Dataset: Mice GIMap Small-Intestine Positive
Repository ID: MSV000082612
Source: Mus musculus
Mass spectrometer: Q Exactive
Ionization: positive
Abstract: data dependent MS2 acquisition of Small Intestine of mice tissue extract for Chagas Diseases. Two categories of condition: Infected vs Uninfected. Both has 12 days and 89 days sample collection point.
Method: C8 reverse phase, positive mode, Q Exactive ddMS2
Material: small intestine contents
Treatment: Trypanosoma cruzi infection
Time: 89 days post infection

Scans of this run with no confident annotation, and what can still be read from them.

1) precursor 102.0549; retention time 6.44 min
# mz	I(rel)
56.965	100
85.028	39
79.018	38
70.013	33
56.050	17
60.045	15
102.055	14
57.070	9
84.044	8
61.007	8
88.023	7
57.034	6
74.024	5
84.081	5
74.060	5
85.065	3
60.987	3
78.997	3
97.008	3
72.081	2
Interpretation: Ion formula probably C4H8NO2+. May be an in-source fragment. Much of the strong signal is not assigned to this ion.

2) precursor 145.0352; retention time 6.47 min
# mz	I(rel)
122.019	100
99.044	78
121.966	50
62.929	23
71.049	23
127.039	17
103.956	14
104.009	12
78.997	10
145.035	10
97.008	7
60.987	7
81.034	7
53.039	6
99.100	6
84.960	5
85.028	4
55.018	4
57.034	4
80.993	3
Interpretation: Likely inorganic or metal-containing ion. This scan alone may not settle the call. Confidence 0.78.

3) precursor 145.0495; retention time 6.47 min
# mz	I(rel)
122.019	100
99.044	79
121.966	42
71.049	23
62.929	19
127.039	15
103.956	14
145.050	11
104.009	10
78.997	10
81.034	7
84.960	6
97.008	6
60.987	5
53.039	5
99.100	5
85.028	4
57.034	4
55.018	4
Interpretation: The ion is C6H9O4+. Much of the strong signal is not assigned to this ion.

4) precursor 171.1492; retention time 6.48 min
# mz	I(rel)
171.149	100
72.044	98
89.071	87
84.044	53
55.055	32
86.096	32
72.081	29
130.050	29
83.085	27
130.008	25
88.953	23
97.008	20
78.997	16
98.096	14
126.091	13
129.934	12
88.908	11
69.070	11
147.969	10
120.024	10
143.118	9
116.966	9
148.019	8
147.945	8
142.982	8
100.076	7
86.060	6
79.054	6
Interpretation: C9H19N2O+; most likely C9H18N2O as [M+H]+. No structure assigned. Confidence 0.84.
Peaks: 55.055 C4H7+; 69.070 C5H9+; 72.044 C3H6NO+ loss of C6H13N; 72.081 C4H10N+ loss of C5H9NO; 79.054 C6H7+ loss of C3H12N2O; 83.085 C6H11+ loss of C3H8N2O; 84.044 C4H6NO+ loss of C5H13N; 86.060 C4H8NO+ loss of C5H11N; 86.096 C5H12N+ loss of C4H7NO; 89.071 C3H9N2O+ loss of C6H10; 98.096 C6H12N+ loss of C3H7NO; 100.076 C5H10NO+ loss of C4H9N; 126.091 C7H12NO+ loss of C2H7N; 143.118 C7H15N2O+ loss of C2H4; 171.149 C9H19N2O+ (precursor)
Ranked candidates for C9H18N2O [M+H]+: 3-Cyclohexyl-1,1-dimethylurea, CN(C)C(=O)NC1CCCCC1, p=0.30; something else, p=0.70

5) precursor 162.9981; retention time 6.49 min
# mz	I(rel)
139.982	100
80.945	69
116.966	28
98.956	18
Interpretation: Likely inorganic or metal-containing ion. Confidence 0.80.

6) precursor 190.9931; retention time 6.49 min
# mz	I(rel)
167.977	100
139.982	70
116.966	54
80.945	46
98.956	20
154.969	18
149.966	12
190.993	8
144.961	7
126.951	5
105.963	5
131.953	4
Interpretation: Likely inorganic or metal-containing ion. Confidence 0.80.

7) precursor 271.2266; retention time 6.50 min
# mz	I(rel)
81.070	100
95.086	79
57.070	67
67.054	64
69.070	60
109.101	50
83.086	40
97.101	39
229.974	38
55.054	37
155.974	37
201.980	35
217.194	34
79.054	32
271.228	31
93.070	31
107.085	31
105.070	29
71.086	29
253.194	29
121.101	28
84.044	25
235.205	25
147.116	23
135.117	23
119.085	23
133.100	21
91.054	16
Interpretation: Mass differences fit 2 H2O to 235.205, 3 H2O to 217.194. Low-mass fragments fit 109.101 C8H13+, 97.101 C7H13+, 95.086 C7H11+, 83.086 C6H11+, 81.070 C6H9+, 71.086 C5H11+, 69.070 C5H9+, 67.054 C5H7+, 57.070 C4H9+, 55.054 C4H7+.

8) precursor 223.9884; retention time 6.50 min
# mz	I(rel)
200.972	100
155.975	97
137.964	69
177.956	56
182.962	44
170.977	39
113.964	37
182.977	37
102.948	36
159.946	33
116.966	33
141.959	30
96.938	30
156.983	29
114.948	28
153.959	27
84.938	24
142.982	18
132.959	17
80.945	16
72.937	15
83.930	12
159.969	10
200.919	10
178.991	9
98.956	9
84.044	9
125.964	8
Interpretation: Likely inorganic or metal-containing ion. Confidence 0.65.
